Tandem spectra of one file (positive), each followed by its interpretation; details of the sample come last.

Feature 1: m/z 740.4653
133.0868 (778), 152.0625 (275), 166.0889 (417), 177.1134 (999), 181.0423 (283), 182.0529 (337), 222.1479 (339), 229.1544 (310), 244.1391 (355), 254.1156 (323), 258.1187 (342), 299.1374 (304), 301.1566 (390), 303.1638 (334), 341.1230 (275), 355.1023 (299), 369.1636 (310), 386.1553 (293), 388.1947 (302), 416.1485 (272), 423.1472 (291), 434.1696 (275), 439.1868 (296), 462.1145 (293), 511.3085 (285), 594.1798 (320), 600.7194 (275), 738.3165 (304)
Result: Ion formula probably C32H70NO17+. A better scan would help confirm this. tR 4.5 min.

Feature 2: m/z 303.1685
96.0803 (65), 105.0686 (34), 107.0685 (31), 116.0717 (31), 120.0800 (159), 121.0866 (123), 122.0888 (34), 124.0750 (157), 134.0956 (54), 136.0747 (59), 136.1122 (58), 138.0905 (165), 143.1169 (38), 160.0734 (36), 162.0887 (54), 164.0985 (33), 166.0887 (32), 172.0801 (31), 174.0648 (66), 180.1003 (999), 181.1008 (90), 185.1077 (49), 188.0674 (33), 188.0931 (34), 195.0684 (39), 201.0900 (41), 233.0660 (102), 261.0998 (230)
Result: Candidate ion formulas, none certain: C17H23N2O3+, score 0.11. tR 4.2 min.

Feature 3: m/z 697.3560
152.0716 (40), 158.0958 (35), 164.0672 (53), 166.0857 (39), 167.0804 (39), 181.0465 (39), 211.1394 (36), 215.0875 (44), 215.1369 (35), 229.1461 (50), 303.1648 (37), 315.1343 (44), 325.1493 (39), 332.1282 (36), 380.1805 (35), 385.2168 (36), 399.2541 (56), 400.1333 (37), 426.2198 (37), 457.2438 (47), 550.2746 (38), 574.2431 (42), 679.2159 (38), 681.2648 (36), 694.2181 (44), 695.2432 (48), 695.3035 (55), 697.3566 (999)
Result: Likely formula C30H58O16 ([M+Na]+, ion C30H58NaO16+). Another ion of the same compound would help confirm this. tR 4.2 min.
Peak assignments: 181.0465 C7H10NaO4+; 229.1461 C12H21O4+; 325.1493 C13H25O9+; 385.2168 C18H34NaO7+; 457.2438 C21H38NaO9+; 697.3566 C30H58NaO16+ precursor

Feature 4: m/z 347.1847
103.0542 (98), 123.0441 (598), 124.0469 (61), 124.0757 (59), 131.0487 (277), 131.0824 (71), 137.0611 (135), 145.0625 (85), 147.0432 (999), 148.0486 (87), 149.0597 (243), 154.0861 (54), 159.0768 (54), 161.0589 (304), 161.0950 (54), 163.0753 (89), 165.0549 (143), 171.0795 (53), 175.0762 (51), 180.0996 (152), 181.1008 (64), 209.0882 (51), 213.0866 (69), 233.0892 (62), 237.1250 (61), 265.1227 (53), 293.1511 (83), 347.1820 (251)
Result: Composition C20H27O5+; not identified further. A better scan would help confirm this. tR 4.3 min.
Peak assignments: 103.0542 C8H7+; 123.0441 C7H7O2+; 131.0487 C9H7O+; 137.0611 C8H9O2+; 147.0432 C9H7O2+; 149.0597 C9H9O2+; 161.0589 C10H9O2+; 161.0950 C11H13O+; 163.0753 C10H11O2+; 165.0549 C9H9O3+; 171.0795 C12H11O+; 175.0762 C11H11O2+; 237.1250 C17H17O+; 265.1227 C18H17O2+ (loss of C2H10O3); 293.1511 C20H21O2+ (loss of 3 H2O); 347.1820 C20H27O5+ precursor

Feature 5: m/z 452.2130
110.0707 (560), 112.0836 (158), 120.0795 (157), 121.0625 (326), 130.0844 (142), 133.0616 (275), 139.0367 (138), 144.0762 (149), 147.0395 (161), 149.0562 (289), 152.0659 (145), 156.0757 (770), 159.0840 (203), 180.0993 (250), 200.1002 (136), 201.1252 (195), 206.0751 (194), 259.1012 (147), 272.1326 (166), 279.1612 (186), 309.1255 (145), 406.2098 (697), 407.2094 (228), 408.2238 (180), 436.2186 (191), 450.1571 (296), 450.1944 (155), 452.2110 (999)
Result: Ion formula probably C23H31N3NaO5+. Another ion of the same compound would help confirm this. tR 4.0 min.
Peak assignments: 112.0836 C3H11N3Na+; 152.0659 C3H10N3O4+; 200.1002 C6H15N3NaO3+; 279.1612 C16H23O4+; 406.2098 C22H29N3NaO3+ (loss of CH2O2); 408.2238 C22H31N3NaO3+ (loss of CO2); 452.2110 C23H31N3NaO5+ precursor

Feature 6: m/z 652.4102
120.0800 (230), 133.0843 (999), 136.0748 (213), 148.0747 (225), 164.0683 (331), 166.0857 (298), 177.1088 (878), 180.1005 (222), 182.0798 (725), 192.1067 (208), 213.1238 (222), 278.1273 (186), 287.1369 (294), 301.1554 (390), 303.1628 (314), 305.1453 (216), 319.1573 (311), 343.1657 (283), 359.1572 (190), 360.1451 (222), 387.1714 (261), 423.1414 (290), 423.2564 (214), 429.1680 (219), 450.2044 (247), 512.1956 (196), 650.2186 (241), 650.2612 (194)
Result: Composition C28H62NO15+; not identified further. A better scan would help confirm this. tR 4.2 min.
Peak assignments: 133.0843 C6H13O3+; 166.0857 C9H12NO2+; 180.1005 C10H14NO2+; 182.0798 C9H12NO3+; 301.1554 C22H21O+; 343.1657 C24H23O2+

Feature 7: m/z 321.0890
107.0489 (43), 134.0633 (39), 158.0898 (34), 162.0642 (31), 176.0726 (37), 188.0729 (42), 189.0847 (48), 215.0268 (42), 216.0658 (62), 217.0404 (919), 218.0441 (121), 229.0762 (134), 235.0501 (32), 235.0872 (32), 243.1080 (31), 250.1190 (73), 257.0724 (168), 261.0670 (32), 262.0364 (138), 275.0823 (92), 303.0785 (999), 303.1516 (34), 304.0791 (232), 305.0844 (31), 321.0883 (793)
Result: Reads as metal adduct ion. tR 4.5 min.

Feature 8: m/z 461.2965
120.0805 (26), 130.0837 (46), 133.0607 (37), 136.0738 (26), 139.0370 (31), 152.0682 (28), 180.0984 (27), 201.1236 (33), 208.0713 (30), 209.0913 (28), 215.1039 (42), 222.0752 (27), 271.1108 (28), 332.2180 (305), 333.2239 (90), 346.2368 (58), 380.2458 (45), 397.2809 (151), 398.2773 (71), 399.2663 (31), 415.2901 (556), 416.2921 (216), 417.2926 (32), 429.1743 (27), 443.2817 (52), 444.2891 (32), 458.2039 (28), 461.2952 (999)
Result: Losses from the precursor: CH2O2 to 415.2901, CH2O2 + H2O to 397.2809. Candidate ion formulas, none certain: C21H41N4O7+, score 0.15. tR 4.0 min.

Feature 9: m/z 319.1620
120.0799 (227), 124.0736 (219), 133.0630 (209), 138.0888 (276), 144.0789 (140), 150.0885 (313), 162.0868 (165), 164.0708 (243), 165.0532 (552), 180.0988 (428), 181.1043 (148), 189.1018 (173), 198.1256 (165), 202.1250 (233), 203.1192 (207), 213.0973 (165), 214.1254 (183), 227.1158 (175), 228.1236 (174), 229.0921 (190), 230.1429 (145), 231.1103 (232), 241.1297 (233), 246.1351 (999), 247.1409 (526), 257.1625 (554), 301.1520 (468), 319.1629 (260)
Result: Ion formula probably C17H23N2O4+. A better scan would help confirm this. tR 4.1 min.
Peak assignments: 120.0799 C8H10N+; 133.0630 C9H9O+; 164.0708 C9H10NO2+; 165.0532 C9H9O3+; 189.1018 C11H13N2O+; 202.1250 C13H16NO+; 203.1192 C12H15N2O+; 228.1236 C11H18NO4+ (loss of C6H5N); 231.1103 C13H15N2O2+ (loss of C4H8O2); 301.1520 C17H21N2O3+ (loss of H2O); 319.1629 C17H23N2O4+ precursor

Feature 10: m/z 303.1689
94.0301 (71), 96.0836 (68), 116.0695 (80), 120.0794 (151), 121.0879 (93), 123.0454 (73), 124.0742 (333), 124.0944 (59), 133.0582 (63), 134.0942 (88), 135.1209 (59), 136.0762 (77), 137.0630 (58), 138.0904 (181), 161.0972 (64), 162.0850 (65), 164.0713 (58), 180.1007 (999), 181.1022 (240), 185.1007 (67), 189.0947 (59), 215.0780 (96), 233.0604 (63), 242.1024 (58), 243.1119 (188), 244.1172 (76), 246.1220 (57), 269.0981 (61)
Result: By mass alone: 116.0695 C5H10NO2+. Candidate ion formulas, none certain: C17H23N2O3+, score 0.43. tR 4.3 min.

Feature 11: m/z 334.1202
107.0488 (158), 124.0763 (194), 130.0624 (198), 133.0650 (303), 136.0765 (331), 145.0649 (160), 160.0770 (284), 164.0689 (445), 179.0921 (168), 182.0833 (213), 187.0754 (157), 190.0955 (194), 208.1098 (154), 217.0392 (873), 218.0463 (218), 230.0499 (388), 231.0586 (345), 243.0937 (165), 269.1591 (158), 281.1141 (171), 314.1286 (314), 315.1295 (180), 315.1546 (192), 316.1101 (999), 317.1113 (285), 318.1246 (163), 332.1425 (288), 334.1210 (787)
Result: Ion formula probably C16H17FN3O4+. tR 4.5 min.
Peak assignments: 164.0689 C9H10NO2+; 218.0463 C11H8NO4+; 231.0586 C12H8FN2O2+; 243.0937 C14H12FN2O+ (loss of C2H5NO3); 316.1101 C16H15FN3O3+ (loss of H2O); 334.1210 C16H17FN3O4+ precursor
Chance of each structure for C16H16FN3O4 [M+H]+: CCn1cc(C(=O)O)c(=O)c2cc(F)c(N3CCNC(=O)C3)cc21 (0.33); not listed (0.67)

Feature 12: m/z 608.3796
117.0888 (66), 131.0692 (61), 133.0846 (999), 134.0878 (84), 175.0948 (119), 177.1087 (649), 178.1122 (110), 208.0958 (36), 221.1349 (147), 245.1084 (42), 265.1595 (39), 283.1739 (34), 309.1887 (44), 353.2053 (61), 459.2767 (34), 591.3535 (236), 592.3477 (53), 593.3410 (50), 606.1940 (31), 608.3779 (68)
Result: Likely HO-PEG13-OH, OCCOCCOCCOCCOCCOCCOCCOCCOCCOCCOCCOCCOCCO (C26H54O14, [M+NH4]+). A better scan would help confirm this. tR 4.1 min.
Peak assignments: 131.0692 C6H11O3+; 133.0846 C6H13O3+; 175.0948 C8H15O4+; 221.1349 C17H17+; 591.3535 C26H55O14+ (loss of NH3); 592.3477 C25H54NO14+ (loss of CH4)
Chance of each structure for C26H54O14 [M+NH4]+: HO-PEG13-OH, OCCOCCOCCOCCOCCOCCOCCOCCOCCOCCOCCOCCOCCO (0.73); not listed (0.27)

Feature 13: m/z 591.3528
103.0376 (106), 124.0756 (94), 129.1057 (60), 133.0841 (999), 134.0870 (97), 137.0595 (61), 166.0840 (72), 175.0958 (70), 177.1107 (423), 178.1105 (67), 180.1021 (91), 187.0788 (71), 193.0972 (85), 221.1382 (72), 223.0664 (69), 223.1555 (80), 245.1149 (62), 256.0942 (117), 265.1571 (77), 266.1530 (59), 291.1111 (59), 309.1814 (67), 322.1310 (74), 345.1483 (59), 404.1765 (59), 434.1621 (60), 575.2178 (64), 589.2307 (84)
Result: Likely HO-PEG13-OH, OCCOCCOCCOCCOCCOCCOCCOCCOCCOCCOCCOCCOCCO (C26H54O14, [M+H]+). tR 4.1 min.
Peak assignments: 103.0376 C4H7O3+; 133.0841 C6H13O3+; 137.0595 C8H9O2+; 175.0958 C8H15O4+; 177.1107 C8H17O4+; 221.1382 C10H21O5+; 223.1555 C10H23O5+; 245.1149 C15H17O3+; 265.1571 C19H21O+; 309.1814 C21H25O2+
Chance of each structure for C26H54O14 [M+H]+: HO-PEG13-OH, OCCOCCOCCOCCOCCOCCOCCOCCOCCOCCOCCOCCOCCO (0.83); not listed (0.17)

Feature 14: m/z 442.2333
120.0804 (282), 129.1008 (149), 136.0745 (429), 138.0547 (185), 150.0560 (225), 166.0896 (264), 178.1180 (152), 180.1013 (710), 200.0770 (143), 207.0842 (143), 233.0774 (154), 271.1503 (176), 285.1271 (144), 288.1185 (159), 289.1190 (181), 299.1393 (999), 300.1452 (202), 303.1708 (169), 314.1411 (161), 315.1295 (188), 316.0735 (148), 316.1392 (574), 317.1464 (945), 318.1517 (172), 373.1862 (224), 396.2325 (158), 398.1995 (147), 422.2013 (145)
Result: Ion formula probably C24H32N3O5+. tR 4.4 min.
Peak assignments: 120.0804 C8H10N+; 129.1008 C6H13N2O+; 136.0745 C8H10NO+; 138.0547 C7H8NO2+; 150.0560 C8H8NO2+; 178.1180 C6H16N3O3+; 180.1013 C10H14NO2+; 271.1503 C21H19+; 285.1271 C21H17O+; 289.1190 C15H17N2O4+; 299.1393 C17H19N2O3+; 303.1708 C17H23N2O3+; 314.1411 C18H20NO4+; 317.1464 C17H21N2O4+; 396.2325 C23H30N3O3+ (loss of CH2O2); 398.1995 C23H28NO5+ (loss of CH4N2)

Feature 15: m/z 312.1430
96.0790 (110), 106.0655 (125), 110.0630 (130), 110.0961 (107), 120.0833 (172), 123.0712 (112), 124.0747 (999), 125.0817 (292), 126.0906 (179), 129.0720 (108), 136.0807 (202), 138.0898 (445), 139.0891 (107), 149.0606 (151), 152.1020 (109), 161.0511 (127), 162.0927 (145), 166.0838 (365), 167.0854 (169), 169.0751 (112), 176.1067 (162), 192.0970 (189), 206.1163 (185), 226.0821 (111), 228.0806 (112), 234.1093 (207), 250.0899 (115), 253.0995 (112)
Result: [M+H]+ of C18H18N2O3; probably O=C(O)C(Cc1c[nH]c2ccccc12)NCc1ccccc1O or a near isomer. The selected precursor is its M+1 isotope peak. tR 4.3 min.

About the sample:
Organism: Homo sapiens
MS platform: maXis
Study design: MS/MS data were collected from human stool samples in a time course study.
Material: stool
Method: maXis instrument, MS/MS
Project: Human Stool Study from Human Stool
